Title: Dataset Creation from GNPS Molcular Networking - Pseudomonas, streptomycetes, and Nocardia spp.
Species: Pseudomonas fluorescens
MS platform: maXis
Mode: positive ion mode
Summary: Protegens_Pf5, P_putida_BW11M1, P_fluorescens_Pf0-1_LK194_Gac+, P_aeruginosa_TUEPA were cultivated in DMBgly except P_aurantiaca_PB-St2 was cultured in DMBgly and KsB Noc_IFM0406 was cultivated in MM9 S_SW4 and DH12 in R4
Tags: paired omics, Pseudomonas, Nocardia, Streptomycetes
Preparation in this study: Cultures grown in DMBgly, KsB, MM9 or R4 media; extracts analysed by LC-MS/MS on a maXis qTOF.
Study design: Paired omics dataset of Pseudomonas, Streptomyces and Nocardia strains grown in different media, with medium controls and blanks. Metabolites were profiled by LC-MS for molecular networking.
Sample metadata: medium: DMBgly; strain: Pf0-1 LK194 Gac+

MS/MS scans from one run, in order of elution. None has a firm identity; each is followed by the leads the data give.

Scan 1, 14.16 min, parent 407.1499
407.151(100.0) "precursor"
347.129(36.4) "C23H15N4+ loss of C2H4O2"
375.124(24.8) "C24H15N4O+ loss of CH4O"
348.133(15.5)
365.141(14.4) "C23H17N4O+ loss of C2H2O"
199.087(13.2) "C12H11N2O+"
376.125(5.7)
322.133(5.6) "C22H16N3+ loss of C3H3NO2"
227.083(5.0) "C13H11N2O2+ loss of C12H8N2"
363.161(4.5) "C24H19N4+ loss of CO2"
181.075(4.5)
278.094(4.2) "C16H12N3O2+ loss of C9H7N"
185.073(3.9)
182.083(3.8)
188.072(3.7)
238.167(3.7)
209.071(3.5) "C13H9N2O+ loss of C12H10N2O"
313.121(3.4)
Result: C25H19N4O2+; most likely C25H18N4O2 as [M+H]+. No structure assigned. Estimated probability 0.76.

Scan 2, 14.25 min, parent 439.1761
211.087(100.0) "C13H11N2O+"
229.098(84.6) "C13H13N2O2+"
212.090(14.6)
230.101(12.0)
225.103(11.6) "C14H13N2O+"
183.092(8.6) "C12H11N2+"
185.108(6.1) "C12H13N2+"
227.082(5.5) "C13H11N2O2+"
Result: C26H23N4O3+; most likely C26H22N4O3 as [M+H]+. No structure assigned. Estimated probability 0.75.

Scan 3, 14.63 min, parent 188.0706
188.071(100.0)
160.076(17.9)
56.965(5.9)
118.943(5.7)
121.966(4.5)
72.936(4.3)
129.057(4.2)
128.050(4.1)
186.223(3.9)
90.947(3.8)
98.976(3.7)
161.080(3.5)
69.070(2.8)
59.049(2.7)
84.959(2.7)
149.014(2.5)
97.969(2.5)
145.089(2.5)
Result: Ion formula C11H10NO2+; adduct and structure open.

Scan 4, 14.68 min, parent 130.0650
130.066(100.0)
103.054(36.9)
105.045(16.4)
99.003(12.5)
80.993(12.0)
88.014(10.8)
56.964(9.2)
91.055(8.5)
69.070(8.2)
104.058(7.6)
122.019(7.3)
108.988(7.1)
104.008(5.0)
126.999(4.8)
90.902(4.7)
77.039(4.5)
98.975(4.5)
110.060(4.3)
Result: Ion formula C9H8N+; adduct and structure open.

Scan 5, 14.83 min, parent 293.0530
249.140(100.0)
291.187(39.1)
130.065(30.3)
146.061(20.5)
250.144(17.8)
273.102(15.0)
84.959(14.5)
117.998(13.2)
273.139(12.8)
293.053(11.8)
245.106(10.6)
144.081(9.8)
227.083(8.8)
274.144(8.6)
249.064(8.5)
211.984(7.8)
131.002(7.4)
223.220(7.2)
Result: Ion formula C14H10N2NaO4+; adduct and structure open. This ion alone may not settle the call. Much of the strong signal is not assigned to this ion.

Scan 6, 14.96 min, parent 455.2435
268.181(100.0) "C17H22N3+ loss of C11H9NO2"
455.246(24.5) "precursor"
338.187(24.2) "C20H24N3O2+ loss of C8H7N"
269.185(23.0)
188.071(16.3) "C11H10NO2+"
151.123(9.6) "C9H15N2+"
326.187(6.8) "C19H24N3O2+ loss of C9H7N"
146.061(5.2) "C9H8NO+"
339.189(4.5)
Result: Tentative composition C28H31N4O2+. Estimated probability 0.58.

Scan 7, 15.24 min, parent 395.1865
211.087(100.0) "C13H11N2O+ loss of C12H12N2"
185.108(61.3) "C12H13N2+"
212.091(15.7)
186.112(7.6)
225.104(5.6)
183.092(4.3) "C12H11N2+"
Result: Tentative composition C25H23N4O+. Estimated probability 0.66.

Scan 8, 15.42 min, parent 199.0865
184.063(100.0) "C11H8N2O+•"
199.087(15.7) "precursor"
185.067(12.1)
114.972(7.4)
124.968(4.4)
Result: C12H11N2O+; most likely C12H10N2O as [M+H]+. No structure assigned. Estimated probability 0.85.
Candidates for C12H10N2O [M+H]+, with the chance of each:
Harmol, Cc1[nH]ccc2c1[nH]c1cc(=O)ccc12: 10%
COc1ccc2ccc3[nH]cnc3c2c1 (in silico): 4%
Cn1cc2nccc-2c2ccc(O)cc21 (in silico): 3%
none of these: 83%

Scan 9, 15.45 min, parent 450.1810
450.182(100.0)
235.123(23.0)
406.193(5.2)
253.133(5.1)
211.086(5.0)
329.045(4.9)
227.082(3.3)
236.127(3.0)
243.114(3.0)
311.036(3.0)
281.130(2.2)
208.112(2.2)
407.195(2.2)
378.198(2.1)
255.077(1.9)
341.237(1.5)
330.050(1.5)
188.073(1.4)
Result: Precursor loses CO2 to 406.193. Formula: undetermined. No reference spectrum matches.

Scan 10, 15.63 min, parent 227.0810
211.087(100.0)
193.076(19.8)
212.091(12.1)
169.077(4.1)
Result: Ion formula C13H11N2O2+; adduct and structure open.

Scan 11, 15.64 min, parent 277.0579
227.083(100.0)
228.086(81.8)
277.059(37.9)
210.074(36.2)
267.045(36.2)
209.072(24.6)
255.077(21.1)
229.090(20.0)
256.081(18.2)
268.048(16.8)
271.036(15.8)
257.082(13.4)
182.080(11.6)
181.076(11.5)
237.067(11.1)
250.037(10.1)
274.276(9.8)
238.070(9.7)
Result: Ion formula C14H10N2NaO3+; adduct and structure open. This ion alone may not settle the call. Much of the strong signal is not assigned to this ion.

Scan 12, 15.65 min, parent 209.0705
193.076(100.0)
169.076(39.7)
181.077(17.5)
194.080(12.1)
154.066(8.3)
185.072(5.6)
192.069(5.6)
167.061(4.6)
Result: Ion formula C13H9N2O+; adduct and structure open.

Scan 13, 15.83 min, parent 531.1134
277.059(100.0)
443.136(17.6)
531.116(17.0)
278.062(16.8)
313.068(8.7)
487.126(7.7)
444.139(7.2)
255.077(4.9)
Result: Candidate ion formulas, none certain: C23H25ClN2NaO9+ (87% of fragment height). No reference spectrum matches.

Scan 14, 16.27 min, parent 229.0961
211.087(100.0) "C13H11N2O+ loss of H2O"
193.076(19.7) "C13H9N2+ loss of 2 H2O"
212.090(15.0)
169.076(4.1) "C11H9N2+ loss of C2H4O2"
Result: Tentatively 1-(9H-pyrido[3,4-b]indol-1-yl)ethane-1,2-diol, OCC(O)c1nccc2c1[nH]c1ccccc12 or a related isomer (C13H12N2O2, [M+H]+). Class: Harmala alkaloids. Estimated probability 0.52.
Candidates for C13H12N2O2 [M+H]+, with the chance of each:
1-(9H-pyrido[3,4-b]indol-1-yl)ethane-1,2-diol, OCC(O)c1nccc2c1[nH]c1ccccc12: 38%
[1-(hydroxymethyl)-9H-pyrido[3,4-b]indol-3-yl]methanol, OCc1cc2c([nH]c3ccccc32)c(CO)n1: 3%
none of these: 59%

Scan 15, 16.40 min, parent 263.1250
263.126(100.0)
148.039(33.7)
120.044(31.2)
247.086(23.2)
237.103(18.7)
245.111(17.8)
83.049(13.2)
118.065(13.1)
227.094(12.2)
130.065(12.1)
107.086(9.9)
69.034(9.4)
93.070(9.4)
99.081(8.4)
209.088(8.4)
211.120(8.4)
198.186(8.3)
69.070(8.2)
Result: By mass alone: 130.065 C9H8N+, 118.065 C8H8N+, 107.086 C8H11+, 99.081 C6H11O+, 93.070 C7H9+, 69.070 C5H9+, 69.034 C4H5O+. Commonly read as 130.065 (indole methylene), though other structures fit. Formula: undetermined. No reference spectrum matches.
